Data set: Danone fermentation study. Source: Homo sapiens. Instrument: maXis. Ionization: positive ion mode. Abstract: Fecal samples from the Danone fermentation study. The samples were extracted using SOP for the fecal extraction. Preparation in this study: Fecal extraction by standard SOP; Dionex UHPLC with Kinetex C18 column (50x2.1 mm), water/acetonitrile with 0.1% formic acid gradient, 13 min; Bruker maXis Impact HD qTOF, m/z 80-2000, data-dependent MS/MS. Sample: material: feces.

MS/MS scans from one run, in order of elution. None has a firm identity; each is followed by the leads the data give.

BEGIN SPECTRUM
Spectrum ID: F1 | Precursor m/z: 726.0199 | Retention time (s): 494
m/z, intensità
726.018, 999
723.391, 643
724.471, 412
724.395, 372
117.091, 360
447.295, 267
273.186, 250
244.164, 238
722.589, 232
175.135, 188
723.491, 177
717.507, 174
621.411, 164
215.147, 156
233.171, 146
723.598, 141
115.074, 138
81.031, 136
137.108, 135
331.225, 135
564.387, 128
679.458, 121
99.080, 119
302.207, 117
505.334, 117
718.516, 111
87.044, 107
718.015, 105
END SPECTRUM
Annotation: Small ions: 117.091 C6H13O2+, 87.044 C4H7O2+. No formula scored well. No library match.

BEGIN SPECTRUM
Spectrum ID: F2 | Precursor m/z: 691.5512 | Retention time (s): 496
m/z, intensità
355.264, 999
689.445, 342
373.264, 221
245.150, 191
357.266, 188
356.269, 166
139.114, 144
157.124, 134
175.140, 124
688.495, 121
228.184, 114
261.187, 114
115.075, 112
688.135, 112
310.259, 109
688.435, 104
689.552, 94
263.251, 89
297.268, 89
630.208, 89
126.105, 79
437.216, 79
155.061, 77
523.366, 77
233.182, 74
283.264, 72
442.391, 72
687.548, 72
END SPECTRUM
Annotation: Tentative composition C42H75O7+. A better scan would help confirm this.

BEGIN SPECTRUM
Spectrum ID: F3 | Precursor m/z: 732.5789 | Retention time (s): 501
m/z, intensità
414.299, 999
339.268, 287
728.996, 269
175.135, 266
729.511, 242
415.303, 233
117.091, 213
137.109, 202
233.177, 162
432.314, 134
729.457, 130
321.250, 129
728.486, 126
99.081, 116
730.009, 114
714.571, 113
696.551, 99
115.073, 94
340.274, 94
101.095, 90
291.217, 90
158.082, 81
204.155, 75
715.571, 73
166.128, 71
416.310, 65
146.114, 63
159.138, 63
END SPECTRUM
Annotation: Tentative composition C44H78NO7+. A better scan would help confirm this.
Assigned peaks: 99.081: C6H11O+; 117.091: C6H13O2+; 158.082: C7H12NO3+; 159.138: C9H19O2+; 175.135: C12H17N+•; 233.177: C15H23NO+•; 291.217: C15H31O5+; 339.268: C24H35O+; 414.299: C26H40NO3+

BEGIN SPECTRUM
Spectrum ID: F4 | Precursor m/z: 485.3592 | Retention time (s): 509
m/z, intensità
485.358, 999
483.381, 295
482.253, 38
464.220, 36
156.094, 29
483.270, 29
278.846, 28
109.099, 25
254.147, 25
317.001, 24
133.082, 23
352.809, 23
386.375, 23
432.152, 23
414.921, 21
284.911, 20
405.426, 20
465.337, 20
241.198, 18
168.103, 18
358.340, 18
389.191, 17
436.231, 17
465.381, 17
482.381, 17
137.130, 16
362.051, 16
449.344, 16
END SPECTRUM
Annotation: Tentative composition C29H50NaO4+. Another ion of the same compound would help confirm this.

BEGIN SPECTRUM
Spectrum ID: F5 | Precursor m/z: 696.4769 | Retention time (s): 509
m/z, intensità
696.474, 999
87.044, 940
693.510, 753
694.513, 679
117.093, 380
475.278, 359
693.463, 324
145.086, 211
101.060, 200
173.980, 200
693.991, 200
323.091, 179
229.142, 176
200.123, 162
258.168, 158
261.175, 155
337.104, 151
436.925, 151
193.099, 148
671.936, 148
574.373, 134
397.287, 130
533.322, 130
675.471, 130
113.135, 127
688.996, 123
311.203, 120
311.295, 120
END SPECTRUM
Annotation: Small ions: 145.086 C7H13O3+, 101.060 C5H9O2+, 87.044 C4H7O2+. No formula scored well. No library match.

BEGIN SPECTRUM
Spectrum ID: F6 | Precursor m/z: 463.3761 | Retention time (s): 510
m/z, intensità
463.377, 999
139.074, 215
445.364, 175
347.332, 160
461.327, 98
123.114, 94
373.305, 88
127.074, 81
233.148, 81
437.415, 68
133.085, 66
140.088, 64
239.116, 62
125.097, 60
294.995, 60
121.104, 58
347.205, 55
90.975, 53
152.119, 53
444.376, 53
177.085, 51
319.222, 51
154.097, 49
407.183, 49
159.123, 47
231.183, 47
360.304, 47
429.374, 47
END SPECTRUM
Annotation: The ion is C29H51O4+. A better scan would help confirm this.

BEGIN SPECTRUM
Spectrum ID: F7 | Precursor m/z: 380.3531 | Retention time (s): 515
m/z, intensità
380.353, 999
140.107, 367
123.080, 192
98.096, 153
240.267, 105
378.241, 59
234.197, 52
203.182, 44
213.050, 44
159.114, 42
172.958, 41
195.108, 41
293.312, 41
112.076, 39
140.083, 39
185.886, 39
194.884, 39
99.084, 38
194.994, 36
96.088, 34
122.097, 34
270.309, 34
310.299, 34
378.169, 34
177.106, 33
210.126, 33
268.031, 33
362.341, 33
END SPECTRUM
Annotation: Tentative composition C24H46NO2+.
Assigned peaks: 98.096: C6H12N+; 112.076: C6H10NO+; 122.097: C8H12N+; 123.080: C8H11O+; 140.107: C8H14NO+; 234.197: C16H26O+•; 362.341: C24H44NO+ (H2O lost); 380.353: precursor

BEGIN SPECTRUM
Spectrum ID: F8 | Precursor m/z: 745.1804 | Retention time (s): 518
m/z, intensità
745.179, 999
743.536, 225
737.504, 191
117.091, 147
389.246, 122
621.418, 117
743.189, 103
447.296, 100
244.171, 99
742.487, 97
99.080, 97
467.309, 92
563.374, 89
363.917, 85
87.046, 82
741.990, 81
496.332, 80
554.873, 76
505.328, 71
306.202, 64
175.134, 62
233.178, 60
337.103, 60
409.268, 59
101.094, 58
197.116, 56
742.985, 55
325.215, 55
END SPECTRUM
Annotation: Small ions: 117.091 C6H13O2+. No formula scored well. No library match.

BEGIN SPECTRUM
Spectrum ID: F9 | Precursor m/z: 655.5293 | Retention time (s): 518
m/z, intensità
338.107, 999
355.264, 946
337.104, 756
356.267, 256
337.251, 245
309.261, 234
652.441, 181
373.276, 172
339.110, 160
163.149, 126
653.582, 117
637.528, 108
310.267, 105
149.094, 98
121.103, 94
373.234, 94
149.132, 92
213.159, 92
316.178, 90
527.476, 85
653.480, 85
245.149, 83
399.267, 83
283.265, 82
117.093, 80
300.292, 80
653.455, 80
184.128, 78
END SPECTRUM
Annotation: The ion is C42H71O5+.

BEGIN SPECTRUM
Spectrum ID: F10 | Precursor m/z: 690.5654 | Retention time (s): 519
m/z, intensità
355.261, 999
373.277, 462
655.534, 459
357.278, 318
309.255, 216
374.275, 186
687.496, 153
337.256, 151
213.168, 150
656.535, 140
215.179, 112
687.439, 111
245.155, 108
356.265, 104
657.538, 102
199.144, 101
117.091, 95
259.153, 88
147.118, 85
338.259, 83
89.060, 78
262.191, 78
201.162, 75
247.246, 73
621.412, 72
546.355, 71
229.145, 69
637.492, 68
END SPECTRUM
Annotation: The ion is C42H76NO6+.

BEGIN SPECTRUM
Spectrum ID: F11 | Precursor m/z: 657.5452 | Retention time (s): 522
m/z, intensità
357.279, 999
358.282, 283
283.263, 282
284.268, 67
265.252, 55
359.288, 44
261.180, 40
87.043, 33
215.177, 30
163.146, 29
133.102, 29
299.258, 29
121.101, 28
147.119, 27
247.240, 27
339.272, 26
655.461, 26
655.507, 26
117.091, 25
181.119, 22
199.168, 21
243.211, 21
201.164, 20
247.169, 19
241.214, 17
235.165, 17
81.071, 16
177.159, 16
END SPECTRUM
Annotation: C42H73O5+; most likely C42H72O5 as [M+H]+. No structure assigned. Class: Steroids and steroid derivatives. A better scan would help confirm this.
Assigned peaks: 265.252: C18H33O+; 283.263: C18H35O2+; 357.279: C24H37O2+
Ranked candidates for C42H72O5 [M+H]+: CCCCCCCCC=CCCCCCCCC(=O)OC1CCC2(C)C(CCC3C2CC(O)C2(C)C(C(C)CCC(=O)O)CCC32)C1, p=0.23; CCCCCCCCC=CCCCCCCCC(=O)OC1CCC2(C)C(C1)CC(O)C1C2CCC2(C)C(C(C)CCC(=O)O)CCC12 (in silico), p=0.06; CCCCCCCCC=CCCCCCCCC(=O)OC1CC2CC(O)CCC2(C)C2CCC3(C)C(C(C)CCC(=O)O)CCC3C12, p=0.03; other, p=0.68

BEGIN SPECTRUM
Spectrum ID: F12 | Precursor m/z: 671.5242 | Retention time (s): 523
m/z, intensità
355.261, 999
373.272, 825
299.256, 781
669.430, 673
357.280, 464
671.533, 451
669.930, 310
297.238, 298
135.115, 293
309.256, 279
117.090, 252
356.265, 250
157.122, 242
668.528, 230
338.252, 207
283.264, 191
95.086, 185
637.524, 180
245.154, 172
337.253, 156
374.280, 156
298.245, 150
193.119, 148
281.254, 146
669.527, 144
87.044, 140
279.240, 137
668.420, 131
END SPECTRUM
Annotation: The ion is C42H71O6+. A better scan would help confirm this.

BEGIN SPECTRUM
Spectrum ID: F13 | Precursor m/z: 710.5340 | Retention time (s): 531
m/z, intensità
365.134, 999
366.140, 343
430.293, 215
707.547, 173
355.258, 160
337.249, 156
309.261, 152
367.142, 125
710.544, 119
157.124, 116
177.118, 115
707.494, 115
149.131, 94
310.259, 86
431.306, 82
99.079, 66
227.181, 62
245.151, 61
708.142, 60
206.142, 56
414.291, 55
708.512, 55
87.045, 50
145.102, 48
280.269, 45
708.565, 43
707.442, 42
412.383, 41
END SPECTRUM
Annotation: Tentative composition C44H72NO6+. A better scan would help confirm this.

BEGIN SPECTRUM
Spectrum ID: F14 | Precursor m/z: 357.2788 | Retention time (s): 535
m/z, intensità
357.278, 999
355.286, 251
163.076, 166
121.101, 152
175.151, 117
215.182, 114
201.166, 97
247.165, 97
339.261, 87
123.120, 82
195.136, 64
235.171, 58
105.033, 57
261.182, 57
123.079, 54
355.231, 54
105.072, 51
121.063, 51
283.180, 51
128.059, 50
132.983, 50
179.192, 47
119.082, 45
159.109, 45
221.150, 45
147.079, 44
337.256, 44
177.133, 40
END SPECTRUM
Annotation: The ion is C24H37O2+. Possibly formed in the source.

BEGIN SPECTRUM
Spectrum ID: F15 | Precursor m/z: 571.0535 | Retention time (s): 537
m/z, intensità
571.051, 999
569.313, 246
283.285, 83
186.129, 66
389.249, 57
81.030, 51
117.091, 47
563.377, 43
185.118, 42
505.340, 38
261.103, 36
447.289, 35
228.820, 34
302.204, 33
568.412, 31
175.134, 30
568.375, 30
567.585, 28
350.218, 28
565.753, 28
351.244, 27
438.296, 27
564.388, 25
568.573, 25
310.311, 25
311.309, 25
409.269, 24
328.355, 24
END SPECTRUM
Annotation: Small ions: 117.091 C6H13O2+. No formula scored well. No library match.

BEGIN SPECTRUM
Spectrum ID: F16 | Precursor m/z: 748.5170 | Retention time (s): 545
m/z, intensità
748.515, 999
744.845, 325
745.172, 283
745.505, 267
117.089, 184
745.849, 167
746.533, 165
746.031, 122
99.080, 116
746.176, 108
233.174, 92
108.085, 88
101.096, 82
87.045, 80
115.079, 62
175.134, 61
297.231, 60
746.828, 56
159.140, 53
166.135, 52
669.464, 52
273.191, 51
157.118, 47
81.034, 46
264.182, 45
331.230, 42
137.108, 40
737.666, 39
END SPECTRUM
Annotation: Small ions: 101.096 C6H13O+, 81.034 C5H5O+. No formula scored well. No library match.

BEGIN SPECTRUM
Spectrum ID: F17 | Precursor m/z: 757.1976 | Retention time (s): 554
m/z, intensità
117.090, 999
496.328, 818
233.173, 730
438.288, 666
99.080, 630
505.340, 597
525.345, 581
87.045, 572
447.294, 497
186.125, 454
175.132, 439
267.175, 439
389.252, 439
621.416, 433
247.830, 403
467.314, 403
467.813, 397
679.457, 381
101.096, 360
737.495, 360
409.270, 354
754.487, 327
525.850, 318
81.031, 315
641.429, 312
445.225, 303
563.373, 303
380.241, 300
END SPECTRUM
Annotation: Small ions: 101.096 C6H13O+, 99.080 C6H11O+, 87.045 C4H7O2+. No formula scored well. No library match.

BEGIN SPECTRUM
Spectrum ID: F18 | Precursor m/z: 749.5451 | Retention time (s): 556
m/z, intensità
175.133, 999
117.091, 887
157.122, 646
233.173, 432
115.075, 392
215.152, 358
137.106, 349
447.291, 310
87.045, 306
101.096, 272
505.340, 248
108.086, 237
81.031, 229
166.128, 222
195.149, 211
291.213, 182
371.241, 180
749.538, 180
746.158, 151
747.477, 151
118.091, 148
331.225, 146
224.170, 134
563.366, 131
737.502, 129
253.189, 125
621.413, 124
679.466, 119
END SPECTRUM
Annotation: Small ions: 117.091 C6H13O2+, 87.045 C4H7O2+. No formula scored well. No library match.

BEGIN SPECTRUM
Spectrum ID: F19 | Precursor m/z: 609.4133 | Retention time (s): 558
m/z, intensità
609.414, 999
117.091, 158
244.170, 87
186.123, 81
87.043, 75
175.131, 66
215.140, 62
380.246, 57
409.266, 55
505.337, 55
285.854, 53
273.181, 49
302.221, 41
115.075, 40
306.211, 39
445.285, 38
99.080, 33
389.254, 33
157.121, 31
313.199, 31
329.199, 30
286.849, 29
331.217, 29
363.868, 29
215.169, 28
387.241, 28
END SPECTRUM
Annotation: Small ions: 117.091 C6H13O2+, 87.043 C4H7O2+. No formula scored well. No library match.
